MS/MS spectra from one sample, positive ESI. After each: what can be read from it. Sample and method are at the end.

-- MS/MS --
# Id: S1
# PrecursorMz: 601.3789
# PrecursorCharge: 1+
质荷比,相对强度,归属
86.096,263,C5H12N+
158.117,288,C8H16NO2+
168.102,1000,C9H14NO2+
169.105,46,
182.117,59,C10H16NO2+
186.112,573,C9H16NO3+
186.148,93,C10H20NO2+
196.133,407,C11H18NO2+
200.128,29,
214.143,262,C11H20NO3+
258.133,126,C12H20NO5+
286.164,138,C14H24NO5+
358.185,52,C17H28NO7+
371.215,45,
399.248,56,C20H35N2O6+
471.269,129,C23H39N2O8+
584.353,331,C29H50N3O9+ (NH3 lost)
585.356,62,
Call: Tentatively CC1OC(=O)C(C(C)C)N(C)C(=O)C(C)OC(=O)C(C(C)C)N(C)C(=O)C(C(C)C)OC(=O)C(C(C)C)N(C)C1=O or a related isomer (C29H49N3O9, [M+NH4]+). (p = 0.52). Elutes at 396 s.
Candidates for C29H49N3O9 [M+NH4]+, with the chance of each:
  CC1OC(=O)C(C(C)C)N(C)C(=O)C(C)OC(=O)C(C(C)C)N(C)C(=O)C(C(C)C)OC(=O)C(C(C)C)N(C)C1=O 18%
  not listed 82%

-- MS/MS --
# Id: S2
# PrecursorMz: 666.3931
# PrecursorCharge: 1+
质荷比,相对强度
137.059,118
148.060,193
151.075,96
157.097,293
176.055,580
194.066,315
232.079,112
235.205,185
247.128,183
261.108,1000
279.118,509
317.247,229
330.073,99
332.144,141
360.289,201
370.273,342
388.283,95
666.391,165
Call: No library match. Candidate ion formulas, none certain: C34H56N3O10+, score 0.09. Small ions: 157.097 C7H13N2O2+. Elutes at 396 s.

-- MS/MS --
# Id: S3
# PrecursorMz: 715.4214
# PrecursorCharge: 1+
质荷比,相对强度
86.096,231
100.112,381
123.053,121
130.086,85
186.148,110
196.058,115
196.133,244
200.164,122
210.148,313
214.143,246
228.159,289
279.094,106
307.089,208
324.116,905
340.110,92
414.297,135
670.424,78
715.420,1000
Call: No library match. No confident formula. Small ions: 130.086 C6H12NO2+, 100.112 C6H14N+, 86.096 C5H12N+. Possible markers: 86.096 (leucine or isoleucine immonium). Elutes at 398 s.

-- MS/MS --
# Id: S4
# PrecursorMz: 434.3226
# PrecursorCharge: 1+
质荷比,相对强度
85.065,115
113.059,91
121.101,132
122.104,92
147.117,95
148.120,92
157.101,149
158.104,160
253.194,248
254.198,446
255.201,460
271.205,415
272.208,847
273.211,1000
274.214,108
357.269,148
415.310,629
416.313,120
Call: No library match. No confident formula. Small ions: 157.101 C12H13+, 147.117 C11H15+, 121.101 C9H13+, 113.059 C6H9O2+, 85.065 C5H9O+. Elutes at 399 s.

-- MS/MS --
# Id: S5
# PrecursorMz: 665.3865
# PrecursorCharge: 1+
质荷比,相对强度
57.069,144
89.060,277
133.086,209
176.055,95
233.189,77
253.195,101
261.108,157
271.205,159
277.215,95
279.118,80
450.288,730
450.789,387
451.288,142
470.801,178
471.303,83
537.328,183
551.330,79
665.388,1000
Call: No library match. No confident formula. Small ions: 133.086 C6H13O3+, 89.060 C4H9O2+, 57.069 C4H9+. Possible markers: 133.086 (polyethylene glycol unit), 89.060 (polyethylene glycol unit). Elutes at 400 s.

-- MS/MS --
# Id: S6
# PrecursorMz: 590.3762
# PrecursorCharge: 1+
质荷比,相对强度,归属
57.070,14,C4H9+
69.070,8,
87.044,17,C4H7O2+
103.039,31,C4H7O3+
121.065,7,
126.052,15,C4H9NNaO2+
223.069,19,C8H12N2NaO4+
269.110,8,
277.216,9,
316.260,8,
343.271,8,
362.266,9,
366.126,23,C14H21N3NaO7+
429.307,24,C24H42N2NaO3+
447.318,289,C24H44N2NaO4+
448.321,35,
544.371,10,
590.376,1000,C30H53N3NaO7+ (precursor)
Call: Likely formula C30H53N3O7 ([M+Na]+, ion C30H53N3NaO7+). (p = 0.88). Elutes at 401 s.

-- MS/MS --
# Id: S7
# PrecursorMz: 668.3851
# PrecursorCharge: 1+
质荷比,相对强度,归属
86.096,36,C5H12N+
100.112,31,C6H14N+
182.117,43,C10H16NO2+
196.133,59,C11H18NO2+
210.112,37,C11H16NO3+
221.053,46,C8H10N2NaO4+
224.128,24,C12H18NO3+
277.115,53,C12H18N2NaO4+
292.126,23,C12H19N3NaO4+
364.110,48,
407.189,22,
420.173,45,C18H27N3NaO7+
525.329,265,C29H46N2NaO5+
526.332,42,
539.344,67,C30H48N2NaO5+
540.348,32,
622.381,23,C34H53N3NaO6+ (CH2O2 lost)
668.389,1000,C35H55N3NaO8+ (precursor)
Call: Likely formula C35H55N3O8 ([M+Na]+, ion C35H55N3NaO8+). Another ion of the same compound would help confirm this. (p = 0.89). Elutes at 402 s.

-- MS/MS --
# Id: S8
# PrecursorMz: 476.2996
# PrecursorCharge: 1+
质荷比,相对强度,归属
57.070,11,
101.060,21,
101.096,14,
107.049,15,
119.070,12,
135.080,234,C9H11O+
136.084,12,
161.096,26,
173.096,110,C12H13O+
191.106,1000,C12H15O2+ (*C(C)(C)c1ccc(OCC2CO2)cc1)
192.110,69,
235.132,14,
253.143,17,
309.205,69,C18H29O4+ (*C(C)(C)c1ccc(OCC(O)COCCOCCCC)cc1)
323.163,45,
Call: [M+NH4]+ of C27H38O6, probably CCCCOCCOCC(O)COc1ccc(C(C)(C)c2ccc(OCC3CO3)cc2)cc1. (p = 0.78). Elutes at 402 s.
Candidates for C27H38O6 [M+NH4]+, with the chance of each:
  CCCCOCCOCC(O)COc1ccc(C(C)(C)c2ccc(OCC3CO3)cc2)cc1 78%
  not listed 22%

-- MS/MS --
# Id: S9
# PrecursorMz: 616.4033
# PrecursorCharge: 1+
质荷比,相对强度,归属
86.096,144,C5H12N+
94.065,117,C6H8N+
100.112,114,C6H14N+
126.091,182,C7H12NO+
138.091,1000,C8H12NO+
140.070,106,C7H10NO2+
156.102,194,C8H14NO2+
168.102,110,C9H14NO2+
186.112,121,C9H16NO3+
196.133,272,C11H18NO2+
210.148,224,C12H20NO2+
214.143,174,C11H20NO3+
280.263,115,C18H34NO+
388.320,193,C25H42NO2+
400.320,100,
418.331,192,C26H44NO3+
436.341,542,C26H46NO4+
598.372,145,C32H54O10+•
Call: Likely formula C32H57NO10 ([M+H]+, ion C32H58NO10+). (p = 0.81). Elutes at 403 s.

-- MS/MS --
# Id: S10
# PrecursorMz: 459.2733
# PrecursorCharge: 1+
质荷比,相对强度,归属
55.054,11,
57.034,13,
57.070,18,
101.060,25,
101.096,15,
107.049,21,
119.070,13,
135.080,289,C9H11O+
136.084,16,
161.096,25,
173.096,146,C12H13O+
191.106,1000,C12H15O2+ (*C(C)(C)c1ccc(OCC2CO2)cc1)
192.110,78,
235.132,37,
253.143,18,
305.153,16,
309.205,46,C18H29O4+ (*C(C)(C)c1ccc(OCC(O)COCCOCCCC)cc1)
323.163,41,
Call: [M+H]+ of C27H38O6, probably CCCCOCCOCC(O)COc1ccc(C(C)(C)c2ccc(OCC3CO3)cc2)cc1. Class: Benzene and substituted derivatives. (p = 0.71). Elutes at 404 s.
Candidates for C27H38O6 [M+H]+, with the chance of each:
  CCCCOCCOCC(O)COc1ccc(C(C)(C)c2ccc(OCC3CO3)cc2)cc1 71%
  not listed 29%

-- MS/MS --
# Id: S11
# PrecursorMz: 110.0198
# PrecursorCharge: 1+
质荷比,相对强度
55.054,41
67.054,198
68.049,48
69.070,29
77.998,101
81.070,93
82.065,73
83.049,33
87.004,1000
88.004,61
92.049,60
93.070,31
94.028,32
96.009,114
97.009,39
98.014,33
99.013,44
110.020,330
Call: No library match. No confident formula. Elutes at 404 s.

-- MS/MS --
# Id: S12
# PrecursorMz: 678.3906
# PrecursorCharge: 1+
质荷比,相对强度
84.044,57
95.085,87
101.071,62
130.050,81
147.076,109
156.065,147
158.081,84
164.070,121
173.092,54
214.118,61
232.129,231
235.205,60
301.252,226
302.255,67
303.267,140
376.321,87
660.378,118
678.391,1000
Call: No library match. Candidate ion formulas, none certain: C30H56N5O12+, score 0.12. Losses from the precursor: H2O to 660.378. Small ions: 173.092 C7H13N2O3+, 158.081 C7H12NO3+, 156.065 C7H10NO3+, 147.076 C5H11N2O3+, 130.050 C5H8NO3+, 101.071 C4H9N2O+, 95.085 C7H11+, 84.044 C4H6NO+. Possible markers: 84.044 (glutamate or glutamine fragment). Elutes at 405 s.

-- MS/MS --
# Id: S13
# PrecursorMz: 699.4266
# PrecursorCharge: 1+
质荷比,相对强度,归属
86.096,49,C5H12N+
100.112,296,C6H14N+
123.053,49,C4H8N2NaO+
196.058,40,C7H11NNaO4+
196.133,41,C11H18NO2+
200.164,75,C11H22NO2+
210.149,110,C12H20NO2+
228.159,149,C12H22NO3+
240.159,65,C13H22NO3+
303.268,71,C21H35O+
307.089,71,
307.126,47,C13H20N2NaO5+
324.116,362,C12H19N3NaO6+
398.302,100,
435.184,311,C18H28N4NaO7+
553.362,37,
571.371,72,
699.427,1000,C36H60N4NaO8+ (precursor)
Call: Best ion formula, uncertain: C36H60N4NaO8+. Another ion of the same compound would help confirm this. (p = 0.62). Elutes at 405 s.

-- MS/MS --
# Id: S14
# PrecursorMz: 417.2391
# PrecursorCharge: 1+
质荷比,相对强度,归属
67.054,156,C5H7+
81.070,299,C6H9+
95.085,320,C7H11+
98.984,261,H4O4P+
107.085,74,C8H11+
109.101,227,C8H13+
121.101,100,C9H13+
123.117,144,C9H15+
135.117,75,C10H15+
137.132,76,C10H17+
149.132,75,C11H17+
151.148,83,C11H19+
155.010,1000,C3H8O5P+
161.132,78,C12H17+
200.092,75,
245.226,201,C18H29+
263.237,517,C18H31O+
398.269,76,
Call: Best ion formula, uncertain: C21H38O6P+. (p = 0.64). Elutes at 405 s.
Candidates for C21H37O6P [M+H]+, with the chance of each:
  CPA(18:2(9Z,12Z)/0:0), CCCCCC=CCC=CCCCCCCCC(=O)OCC1COP(=O)(O)O1 43%
  not listed 57%

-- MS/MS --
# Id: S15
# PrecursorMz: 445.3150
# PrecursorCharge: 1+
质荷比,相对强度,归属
67.054,189,C5H7+
69.033,1000,C4H5O+
69.070,184,C5H9+
81.070,318,C6H9+
83.049,335,C5H7O+
83.085,157,C6H11+
85.028,185,C4H5O2+
95.085,302,C7H11+
99.044,296,C5H7O2+
109.101,190,C8H13+
111.044,335,C6H7O2+
129.054,928,C6H9O3+
147.065,388,C6H11O4+
165.076,266,C6H13O5+
263.236,200,C18H31O+
285.184,310,
409.295,356,C24H41O5+ (2 H2O lost)
427.100,949,
Call: A weak lead: FA 18:2 ester of mannitol, C24H44O7, [M+H]+. (p = 0.51). Elutes at 406 s.

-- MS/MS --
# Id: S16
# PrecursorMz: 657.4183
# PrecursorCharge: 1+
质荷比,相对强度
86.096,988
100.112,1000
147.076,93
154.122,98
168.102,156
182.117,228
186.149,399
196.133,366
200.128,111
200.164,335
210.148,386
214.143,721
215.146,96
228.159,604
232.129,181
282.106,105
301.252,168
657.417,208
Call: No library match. Candidate ion formulas, none certain: C34H58N4NaO7+, score 0.08. Small ions: 154.122 C9H16NO+, 147.076 C5H11N2O3+, 100.112 C6H14N+, 86.096 C5H12N+. Possible markers: 86.096 (leucine or isoleucine immonium). Elutes at 407 s.

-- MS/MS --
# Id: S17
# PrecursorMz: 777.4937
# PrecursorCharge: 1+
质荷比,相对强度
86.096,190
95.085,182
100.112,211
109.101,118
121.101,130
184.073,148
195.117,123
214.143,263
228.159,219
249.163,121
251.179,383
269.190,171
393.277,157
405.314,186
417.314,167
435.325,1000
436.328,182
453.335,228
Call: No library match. No confident formula. Small ions: 121.101 C9H13+, 109.101 C8H13+, 100.112 C6H14N+, 95.085 C7H11+, 86.096 C5H12N+. Elutes at 407 s.

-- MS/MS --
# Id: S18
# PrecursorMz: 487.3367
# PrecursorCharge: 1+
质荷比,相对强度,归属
86.096,726,C5H12N+
87.100,21,
100.112,1000,C6H14N+
101.115,35,
160.133,12,
177.088,15,
186.149,286,C10H20NO2+
187.152,19,
200.164,335,C11H22NO2+
201.168,18,
207.099,11,
214.143,510,C11H20NO3+
215.147,34,
228.159,540,C12H22NO3+
229.162,42,
243.065,17,
328.210,16,
387.285,10,
Call: Best ion formula, uncertain: C25H47N2O7+. (p = 0.87). Elutes at 408 s.

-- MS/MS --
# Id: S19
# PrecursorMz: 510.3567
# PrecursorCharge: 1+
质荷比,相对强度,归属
57.070,21,
69.070,90,C5H9+
81.070,18,
83.085,29,
95.085,18,
107.085,18,
134.045,19,
135.117,17,
149.132,31,
157.101,190,C12H13+
159.117,207,C12H15+
171.116,60,C13H15+
184.073,16,
197.132,21,
251.179,16,
253.195,37,
377.319,1000,C28H41+
378.323,171,
Call: Best ion formula, uncertain: C32H48NO4+. (p = 0.88). Elutes at 409 s.

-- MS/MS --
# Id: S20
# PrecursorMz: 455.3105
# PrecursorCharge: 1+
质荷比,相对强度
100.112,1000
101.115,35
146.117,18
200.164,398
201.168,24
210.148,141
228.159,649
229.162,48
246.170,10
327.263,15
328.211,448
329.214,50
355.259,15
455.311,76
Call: The ion is C27H44NaO4+. Another ion of the same compound would help confirm this. Some main peaks are unassigned, so the spectrum may be mixed. Elutes at 410 s.

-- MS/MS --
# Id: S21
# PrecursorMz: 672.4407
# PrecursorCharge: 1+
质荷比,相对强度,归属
86.096,1000,C5H12N+
87.100,26,
100.112,281,C6H14N+
101.115,21,
186.149,457,C10H20NO2+
187.152,26,
196.133,97,C11H18NO2+
200.164,103,C11H22NO2+
201.168,15,
210.148,105,C12H20NO2+
211.152,19,
214.143,945,C11H20NO3+
215.147,64,
228.159,213,C12H22NO3+
229.162,30,
314.195,87,C16H28NO5+
427.279,23,
441.295,35,
Call: Likely formula C34H61N3O10 ([M+H]+, ion C34H62N3O10+). (p = 0.78). Elutes at 410 s.
Candidates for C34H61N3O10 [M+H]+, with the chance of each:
  CCC(C)C(C(=O)OC(C(=O)N(C)C(C(=O)OC(C(=O)N(C)C(C(=O)O)C(C)C)C(C)C)C(C)C)C(C)C)N(C)C(=O)C(O)C(C)C (in silico) 9%
  CC(C)CC(C(=O)OC(C(=O)N(C)C(C(=O)O)C(C)C)C(C)C)N(C)C(=O)C(OC(=O)C(C(C)C)N(C)C(=O)C(O)C(C)C)C(C)C (in silico) 6%
  not listed 85%

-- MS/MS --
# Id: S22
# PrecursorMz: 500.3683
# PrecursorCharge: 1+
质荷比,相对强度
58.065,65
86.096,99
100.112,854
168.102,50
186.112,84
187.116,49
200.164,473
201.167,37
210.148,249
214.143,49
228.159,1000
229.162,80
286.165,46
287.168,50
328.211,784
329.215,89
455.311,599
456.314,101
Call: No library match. Candidate ion formulas, none certain: C26H50N3O6+, score 0.27. Losses from the precursor: C2H7N to 455.311. Small ions: 100.112 C6H14N+, 86.096 C5H12N+, 58.065 C3H8N+. Elutes at 410 s.

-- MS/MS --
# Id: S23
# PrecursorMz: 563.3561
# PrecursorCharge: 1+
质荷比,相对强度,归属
69.070,310,C5H9+
81.033,189,C5H5O+
95.049,92,C6H7O+
95.085,130,C7H11+
109.101,92,C8H13+
119.085,103,C9H11+
121.101,166,C9H13+
167.070,156,C9H11O3+
179.070,125,C10H11O3+
195.065,284,C10H11O4+
197.081,417,C10H13O4+
201.091,110,C13H13O2+
229.085,1000,C14H13O3+
245.226,197,C18H29+
247.096,532,C14H15O4+
263.237,165,C18H31O+
265.107,240,C14H17O5+
283.117,94,C14H19O6+
Call: Best ion formula, uncertain: C32H51O8+. (p = 0.64). Elutes at 410 s.

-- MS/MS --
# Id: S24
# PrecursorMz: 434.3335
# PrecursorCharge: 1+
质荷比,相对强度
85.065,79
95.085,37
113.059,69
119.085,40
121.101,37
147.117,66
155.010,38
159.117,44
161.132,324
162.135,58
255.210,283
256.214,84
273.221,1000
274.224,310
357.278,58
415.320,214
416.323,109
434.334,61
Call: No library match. No confident formula. Losses from the precursor: H2O to 416.323. Small ions: 161.132 C12H17+, 147.117 C11H15+, 113.059 C6H9O2+, 85.065 C5H9O+. Elutes at 410 s.

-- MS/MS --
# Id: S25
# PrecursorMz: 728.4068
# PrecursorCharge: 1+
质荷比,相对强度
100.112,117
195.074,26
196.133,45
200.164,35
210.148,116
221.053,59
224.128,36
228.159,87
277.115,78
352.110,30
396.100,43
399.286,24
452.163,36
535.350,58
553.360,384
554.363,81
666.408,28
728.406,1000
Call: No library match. No confident formula. Small ions: 100.112 C6H14N+. Elutes at 411 s.

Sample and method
Organism or sample type: Alternaria
MS platform: Q Exactive
Study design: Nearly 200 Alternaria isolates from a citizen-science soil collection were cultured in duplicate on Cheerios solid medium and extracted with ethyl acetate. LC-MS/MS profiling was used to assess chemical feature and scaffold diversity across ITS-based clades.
Extract: ethyl acetate
Material: fungal culture extract
Method: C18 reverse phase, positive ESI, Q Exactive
Time: 3 weeks
Study: Chemical and Genetic Fungal Diversity
Tags: LCMS, ALTERNARIA
